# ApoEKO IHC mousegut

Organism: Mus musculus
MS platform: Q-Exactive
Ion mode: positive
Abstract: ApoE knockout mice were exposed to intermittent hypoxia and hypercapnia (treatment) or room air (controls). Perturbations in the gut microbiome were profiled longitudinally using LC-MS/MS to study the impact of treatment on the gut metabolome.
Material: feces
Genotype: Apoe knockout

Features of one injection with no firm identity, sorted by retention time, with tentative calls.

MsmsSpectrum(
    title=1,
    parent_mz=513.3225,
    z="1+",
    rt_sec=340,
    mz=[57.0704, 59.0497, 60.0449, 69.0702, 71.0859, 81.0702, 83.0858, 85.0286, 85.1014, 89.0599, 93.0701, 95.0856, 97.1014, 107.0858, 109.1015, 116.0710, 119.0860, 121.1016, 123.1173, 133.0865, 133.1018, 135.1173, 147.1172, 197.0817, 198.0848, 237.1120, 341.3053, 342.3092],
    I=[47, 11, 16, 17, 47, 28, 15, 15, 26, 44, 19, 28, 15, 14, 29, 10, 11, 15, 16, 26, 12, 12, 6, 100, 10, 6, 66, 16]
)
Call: By mass alone: 147.1172 C11H15+, 135.1173 C10H15+, 133.1018 C10H13+, 133.0865 C6H13O3+, 123.1173 C9H15+, 121.1016 C9H13+, 119.0860 C9H11+, 116.0710 C5H10NO2+, 109.1015 C8H13+, 107.0858 C8H11+, 97.1014 C7H13+, 95.0856 C7H11+, 93.0701 C7H9+, 89.0599 C4H9O2+, 85.1014 C6H13+, 85.0286 C4H5O2+, 83.0858 C6H11+, 81.0702 C6H9+, 71.0859 C5H11+, 69.0702 C5H9+, 60.0449 C2H6NO+, 59.0497 C3H7O+, 57.0704 C4H9+. Possible markers: 133.0865 (polyethylene glycol unit), 89.0599 (polyethylene glycol unit).

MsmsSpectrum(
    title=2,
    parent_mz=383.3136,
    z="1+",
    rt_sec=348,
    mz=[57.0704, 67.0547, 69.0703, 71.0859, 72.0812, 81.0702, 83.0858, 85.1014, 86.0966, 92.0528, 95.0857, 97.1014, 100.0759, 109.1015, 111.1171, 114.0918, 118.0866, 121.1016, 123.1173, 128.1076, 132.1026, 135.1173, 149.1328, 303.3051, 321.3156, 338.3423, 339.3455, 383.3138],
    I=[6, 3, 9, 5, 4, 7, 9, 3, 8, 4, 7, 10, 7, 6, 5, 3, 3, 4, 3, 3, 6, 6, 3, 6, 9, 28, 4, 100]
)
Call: By mass alone: 149.1328 C11H17+, 135.1173 C10H15+, 132.1026 C6H14NO2+, 128.1076 C7H14NO+, 123.1173 C9H15+, 121.1016 C9H13+, 118.0866 C5H12NO2+, 114.0918 C6H12NO+, 111.1171 C8H15+, 109.1015 C8H13+, 100.0759 C5H10NO+, 97.1014 C7H13+, 95.0857 C7H11+, 86.0966 C5H12N+, 85.1014 C6H13+, 83.0858 C6H11+, 81.0702 C6H9+, 72.0812 C4H10N+, 71.0859 C5H11+, 69.0703 C5H9+, 67.0547 C5H7+, 57.0704 C4H9+. Possible markers: 86.0966 (leucine or isoleucine immonium).

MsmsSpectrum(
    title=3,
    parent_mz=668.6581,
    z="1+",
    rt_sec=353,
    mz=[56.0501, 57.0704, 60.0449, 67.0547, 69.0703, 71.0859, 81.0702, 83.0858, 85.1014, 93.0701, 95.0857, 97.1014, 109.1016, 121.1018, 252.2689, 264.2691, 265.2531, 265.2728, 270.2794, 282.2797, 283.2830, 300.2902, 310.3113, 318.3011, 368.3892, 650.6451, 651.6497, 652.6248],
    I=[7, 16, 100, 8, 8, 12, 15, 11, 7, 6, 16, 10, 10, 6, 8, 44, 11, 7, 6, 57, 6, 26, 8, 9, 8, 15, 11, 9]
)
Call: Probably Cer 42:0;O3, C42H85NO4, as [M+H]+. (p = 0.73).
Peak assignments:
- 652.6248 C41H82NO4+ (CH4 lost)
- 650.6451 C42H84NO3+ (H2O lost)
- 368.3892 C24H50NO+
- 318.3011 C18H40NO3+
- 310.3113 C20H40NO+
- 300.2902 C18H38NO2+
- 282.2797 C18H36NO+
- 270.2794 C17H36NO+
- 265.2531 C18H33O+
- 264.2691 C18H34N+
- 252.2689 C17H34N+
- 121.1018 C9H13+
- 109.1016 C8H13+
- 97.1014 C7H13+
- 95.0857 C7H11+
- 93.0701 C7H9+
- 85.1014 C6H13+
- 83.0858 C6H11+
- 81.0702 C6H9+
- 71.0859 C5H11+
- 69.0703 C5H9+
- 67.0547 C5H7+
- 60.0449 C2H6NO+
- 57.0704 C4H9+
- 56.0501 C3H6N+

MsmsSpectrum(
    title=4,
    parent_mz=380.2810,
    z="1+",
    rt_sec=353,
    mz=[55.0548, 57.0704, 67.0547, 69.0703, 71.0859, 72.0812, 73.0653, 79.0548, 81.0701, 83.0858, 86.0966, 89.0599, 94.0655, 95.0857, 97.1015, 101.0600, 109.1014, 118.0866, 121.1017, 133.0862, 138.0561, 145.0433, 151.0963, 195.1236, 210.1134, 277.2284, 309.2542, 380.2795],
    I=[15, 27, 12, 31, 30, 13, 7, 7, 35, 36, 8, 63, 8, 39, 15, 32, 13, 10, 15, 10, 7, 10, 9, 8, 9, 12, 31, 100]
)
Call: Ion formula probably C22H38NO4+. (p = 0.59).
Peak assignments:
- 380.2795 C22H38NO4+ (precursor)
- 210.1134 C11H16NO3+ (C11H22O lost)
- 151.0963 C6H15O4+
- 138.0561 C7H8NO2+
- 121.1017 C9H13+
- 118.0866 C5H12NO2+
- 109.1014 C8H13+
- 101.0600 C5H9O2+
- 97.1015 C7H13+
- 95.0857 C7H11+
- 94.0655 C6H8N+
- 86.0966 C5H12N+
- 83.0858 C6H11+
- 81.0701 C6H9+
- 79.0548 C6H7+
- 73.0653 C4H9O+
- 72.0812 C4H10N+
- 71.0859 C5H11+
- 69.0703 C5H9+
- 67.0547 C5H7+
- 57.0704 C4H9+
- 55.0548 C4H7+

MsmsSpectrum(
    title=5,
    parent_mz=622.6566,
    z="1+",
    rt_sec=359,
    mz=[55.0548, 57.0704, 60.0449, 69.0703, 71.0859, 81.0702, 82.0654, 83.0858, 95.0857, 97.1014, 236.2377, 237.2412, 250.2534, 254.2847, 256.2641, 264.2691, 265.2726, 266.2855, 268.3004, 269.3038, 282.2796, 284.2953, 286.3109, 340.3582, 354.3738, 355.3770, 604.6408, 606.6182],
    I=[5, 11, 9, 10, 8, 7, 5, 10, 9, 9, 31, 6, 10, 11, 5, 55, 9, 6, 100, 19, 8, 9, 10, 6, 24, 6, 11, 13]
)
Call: By mass alone: 97.1014 C7H13+, 95.0857 C7H11+, 83.0858 C6H11+, 82.0654 C5H8N+, 81.0702 C6H9+, 71.0859 C5H11+, 69.0703 C5H9+, 60.0449 C2H6NO+, 57.0704 C4H9+, 55.0548 C4H7+.

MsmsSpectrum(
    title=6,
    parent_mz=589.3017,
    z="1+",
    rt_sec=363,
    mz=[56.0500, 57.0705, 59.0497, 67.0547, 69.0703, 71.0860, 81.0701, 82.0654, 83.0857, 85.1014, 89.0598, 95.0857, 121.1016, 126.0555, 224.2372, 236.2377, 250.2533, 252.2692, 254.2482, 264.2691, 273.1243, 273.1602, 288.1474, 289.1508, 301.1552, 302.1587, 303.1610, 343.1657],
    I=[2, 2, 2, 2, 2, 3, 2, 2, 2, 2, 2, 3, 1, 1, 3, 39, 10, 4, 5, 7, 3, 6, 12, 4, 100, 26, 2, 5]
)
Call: Ion formula probably C33H41N4O6+. (p = 0.54).
Candidates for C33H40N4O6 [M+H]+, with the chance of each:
- CCC1=C(C)C(=Cc2[nH]c(Cc3[nH]c(C=C4NC(=O)C(C)=C4CC)c(C)c3CCC(=O)O)c(CCC(=O)O)c2C)NC1=O, p=0.30
- CC=c1c(C)c(O)[nH]c1=Cc1[nH]c(Cc2[nH]c(C=c3[nH]c(O)c(C)c3=CC)c(CCC(=O)O)c2C)c(C)c1CCC(=O)O, p=0.07
- CCC1=C(C)C(=O)N=C1Cc1[nH]c(Cc2[nH]c(CC3=NC(=O)C(C)=C3CC)c(C)c2CCC(=O)O)c(CCC(=O)O)c1C, p=0.05
- CCC1=C(C)C(=Cc2[nH]c(Cc3[nH]c(C=C4NC(=O)C(CC)=C4C)c(C)c3CCC(=O)O)c(CCC(=O)O)c2C)NC1=O, p=0.05
- something else, p=0.53
Peak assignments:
- 343.1657 C19H23N2O4+
- 301.1552 C17H21N2O3+
- 288.1474 C16H20N2O3+•
- 273.1602 C16H21N2O2+
- 254.2482 C16H32NO+
- 250.2533 C17H32N+
- 236.2377 C16H30N+

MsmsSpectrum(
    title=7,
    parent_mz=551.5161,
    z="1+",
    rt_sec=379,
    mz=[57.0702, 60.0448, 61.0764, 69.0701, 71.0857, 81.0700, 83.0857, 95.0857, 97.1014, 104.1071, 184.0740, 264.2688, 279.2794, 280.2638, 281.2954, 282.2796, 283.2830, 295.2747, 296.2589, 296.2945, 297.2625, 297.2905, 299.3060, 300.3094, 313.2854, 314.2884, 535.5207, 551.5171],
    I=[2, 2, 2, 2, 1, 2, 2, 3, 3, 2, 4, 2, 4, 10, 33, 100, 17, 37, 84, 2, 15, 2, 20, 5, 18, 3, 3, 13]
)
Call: Ion formula probably C34H67N2O3+. (p = 0.59).
Peak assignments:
- 551.5171 C34H67N2O3+ (precursor)
- 313.2854 C18H37N2O2+
- 299.3060 C18H39N2O+
- 296.2589 C18H34NO2+
- 295.2747 C18H35N2O+
- 282.2796 C18H36NO+
- 281.2954 C18H37N2+
- 280.2638 C18H34NO+

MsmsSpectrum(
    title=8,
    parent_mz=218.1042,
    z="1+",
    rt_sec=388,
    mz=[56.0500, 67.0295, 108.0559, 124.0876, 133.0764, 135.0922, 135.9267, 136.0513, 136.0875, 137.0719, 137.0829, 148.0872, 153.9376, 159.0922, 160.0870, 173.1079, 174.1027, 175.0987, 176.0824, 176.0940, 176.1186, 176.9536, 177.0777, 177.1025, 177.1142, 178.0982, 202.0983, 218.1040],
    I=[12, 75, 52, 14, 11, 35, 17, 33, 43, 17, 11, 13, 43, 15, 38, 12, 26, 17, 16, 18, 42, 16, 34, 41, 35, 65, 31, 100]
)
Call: Losses from the precursor: C2H2O to 176.0940, HNCO to 175.0987. Ranked ion formulas (unconfirmed): C10H12N5O+, score 0.75. Under C10H12N5O+: main product ions: 178.0982 C9H12N3O+, 177.0777 C8H9N4O+, 176.0940 C8H10N5+, 176.0824 C9H10N3O+, 175.0987 C9H11N4+, 160.0870 C9H10N3+, 148.0872 C8H10N3+, 137.0829 C6H9N4+, 137.0719 C7H9N2O+, 136.0875 C7H10N3+, 136.0513 C6H6N3O+, 135.0922 C8H11N2+, 133.0764 C8H9N2+, 124.0876 C6H10N3+, 108.0559 C5H6N3+, 67.0295 C3H3N2+, 56.0500 C3H6N+.

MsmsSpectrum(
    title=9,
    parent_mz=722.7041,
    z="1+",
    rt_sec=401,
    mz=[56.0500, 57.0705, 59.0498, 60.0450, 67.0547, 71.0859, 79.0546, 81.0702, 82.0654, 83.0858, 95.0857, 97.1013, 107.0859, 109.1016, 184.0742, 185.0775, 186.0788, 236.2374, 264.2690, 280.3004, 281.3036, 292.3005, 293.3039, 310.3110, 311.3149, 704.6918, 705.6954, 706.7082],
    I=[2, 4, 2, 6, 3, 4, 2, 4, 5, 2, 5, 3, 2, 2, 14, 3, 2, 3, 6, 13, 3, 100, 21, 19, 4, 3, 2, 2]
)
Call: Likely formula C46H91NO4 ([M+H]+, ion C46H92NO4+). (p = 0.87).
Peak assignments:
- 310.3110 C20H40NO+
- 292.3005 C20H38N+
- 280.3004 C19H38N+
- 264.2690 C18H34N+
- 95.0857 C7H11+
- 82.0654 C5H8N+
- 81.0702 C6H9+
- 60.0450 C2H6NO+
- 57.0705 C4H9+

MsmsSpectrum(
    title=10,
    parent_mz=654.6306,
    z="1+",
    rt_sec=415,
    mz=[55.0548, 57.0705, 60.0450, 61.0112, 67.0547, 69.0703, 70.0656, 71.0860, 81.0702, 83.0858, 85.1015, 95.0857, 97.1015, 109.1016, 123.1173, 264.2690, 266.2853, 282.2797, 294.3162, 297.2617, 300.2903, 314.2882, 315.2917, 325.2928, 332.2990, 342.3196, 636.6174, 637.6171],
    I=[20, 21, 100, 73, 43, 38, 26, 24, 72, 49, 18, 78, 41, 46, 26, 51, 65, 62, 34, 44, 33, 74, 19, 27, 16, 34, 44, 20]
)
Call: By mass alone: 123.1173 C9H15+, 109.1016 C8H13+, 97.1015 C7H13+, 95.0857 C7H11+, 85.1015 C6H13+, 83.0858 C6H11+, 81.0702 C6H9+, 71.0860 C5H11+, 70.0656 C4H8N+, 69.0703 C5H9+, 67.0547 C5H7+, 60.0450 C2H6NO+, 57.0705 C4H9+, 55.0548 C4H7+. Possible markers: 70.0656 (proline immonium).

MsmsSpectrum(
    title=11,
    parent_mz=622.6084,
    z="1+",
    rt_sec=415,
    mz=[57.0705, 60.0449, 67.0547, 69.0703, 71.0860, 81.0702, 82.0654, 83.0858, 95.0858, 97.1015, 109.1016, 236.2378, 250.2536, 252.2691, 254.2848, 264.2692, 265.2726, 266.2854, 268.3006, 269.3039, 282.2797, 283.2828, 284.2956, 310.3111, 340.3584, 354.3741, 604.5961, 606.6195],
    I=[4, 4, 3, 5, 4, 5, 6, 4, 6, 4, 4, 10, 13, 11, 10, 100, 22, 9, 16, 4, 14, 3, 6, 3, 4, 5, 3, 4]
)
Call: By mass alone: 95.0858 C7H11+, 82.0654 C5H8N+, 81.0702 C6H9+.

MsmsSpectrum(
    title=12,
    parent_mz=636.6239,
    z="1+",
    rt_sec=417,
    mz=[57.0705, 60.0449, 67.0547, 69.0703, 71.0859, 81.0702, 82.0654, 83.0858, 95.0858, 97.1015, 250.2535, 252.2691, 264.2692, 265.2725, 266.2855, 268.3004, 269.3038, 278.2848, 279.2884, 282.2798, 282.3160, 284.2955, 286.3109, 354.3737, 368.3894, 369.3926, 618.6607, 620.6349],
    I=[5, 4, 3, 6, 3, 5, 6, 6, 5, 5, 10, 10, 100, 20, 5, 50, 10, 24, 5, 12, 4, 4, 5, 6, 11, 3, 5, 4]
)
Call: By mass alone: 95.0858 C7H11+, 83.0858 C6H11+, 82.0654 C5H8N+, 69.0703 C5H9+.

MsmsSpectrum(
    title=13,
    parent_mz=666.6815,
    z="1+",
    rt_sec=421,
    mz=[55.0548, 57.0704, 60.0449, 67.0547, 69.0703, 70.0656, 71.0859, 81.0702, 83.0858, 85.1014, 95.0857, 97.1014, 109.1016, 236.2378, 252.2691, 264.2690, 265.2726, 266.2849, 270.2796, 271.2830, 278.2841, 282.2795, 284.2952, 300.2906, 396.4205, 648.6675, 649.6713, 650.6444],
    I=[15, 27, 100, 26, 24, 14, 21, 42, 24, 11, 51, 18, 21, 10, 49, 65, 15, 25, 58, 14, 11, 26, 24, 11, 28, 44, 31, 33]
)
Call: By mass alone: 109.1016 C8H13+, 97.1014 C7H13+, 95.0857 C7H11+, 85.1014 C6H13+, 83.0858 C6H11+, 81.0702 C6H9+, 71.0859 C5H11+, 70.0656 C4H8N+, 69.0703 C5H9+, 67.0547 C5H7+, 60.0449 C2H6NO+, 57.0704 C4H9+, 55.0548 C4H7+.

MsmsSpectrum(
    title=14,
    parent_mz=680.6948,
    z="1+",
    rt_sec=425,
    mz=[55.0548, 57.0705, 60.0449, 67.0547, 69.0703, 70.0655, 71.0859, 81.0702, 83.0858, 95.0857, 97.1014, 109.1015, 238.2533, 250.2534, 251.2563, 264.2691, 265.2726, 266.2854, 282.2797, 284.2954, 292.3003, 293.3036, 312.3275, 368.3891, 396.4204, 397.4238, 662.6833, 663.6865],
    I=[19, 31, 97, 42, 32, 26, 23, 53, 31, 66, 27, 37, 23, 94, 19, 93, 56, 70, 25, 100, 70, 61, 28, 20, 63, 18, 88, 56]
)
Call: A weak lead: Cer 44:0;O2, C44H89NO3, [M+H]+. (p = 0.58).
Peak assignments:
- 662.6833 C44H88NO2+ (H2O lost)
- 396.4204 C26H54NO+
- 368.3891 C24H50NO+
- 312.3275 C20H42NO+
- 292.3003 C20H38N+
- 284.2954 C18H38NO+
- 282.2797 C18H36NO+
- 266.2854 C18H36N+
- 264.2691 C18H34N+
- 250.2534 C17H32N+
- 238.2533 C16H32N+
- 109.1015 C8H13+
- 97.1014 C7H13+
- 95.0857 C7H11+
- 83.0858 C6H11+
- 81.0702 C6H9+
- 71.0859 C5H11+
- 70.0655 C4H8N+
- 69.0703 C5H9+
- 67.0547 C5H7+
- 60.0449 C2H6NO+
- 57.0705 C4H9+
- 55.0548 C4H7+

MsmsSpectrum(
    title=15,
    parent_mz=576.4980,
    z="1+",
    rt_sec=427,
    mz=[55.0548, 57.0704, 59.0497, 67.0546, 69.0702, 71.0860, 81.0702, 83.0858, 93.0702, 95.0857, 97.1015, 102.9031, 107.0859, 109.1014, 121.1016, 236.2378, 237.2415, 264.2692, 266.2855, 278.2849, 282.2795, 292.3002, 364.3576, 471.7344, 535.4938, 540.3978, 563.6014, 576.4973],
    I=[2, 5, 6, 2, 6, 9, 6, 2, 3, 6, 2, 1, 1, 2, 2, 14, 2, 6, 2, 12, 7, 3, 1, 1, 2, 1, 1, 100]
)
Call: Ranked ion formulas (unconfirmed): C36H66NO4+, score 0.74. Under C36H66NO4+: main product ions: 364.3576 C24H46NO+, 292.3002 C20H38N+, 282.2795 C18H36NO+, 278.2849 C19H36N+, 266.2855 C18H36N+, 264.2692 C18H34N+, 236.2378 C16H30N+, 121.1016 C9H13+, 109.1014 C8H13+, 107.0859 C8H11+, 97.1015 C7H13+, 95.0857 C7H11+, 93.0702 C7H9+, 83.0858 C6H11+, 81.0702 C6H9+, 71.0860 C5H11+, 69.0702 C5H9+, 67.0546 C5H7+, 59.0497 C3H7O+, 57.0704 C4H9+, 55.0548 C4H7+.
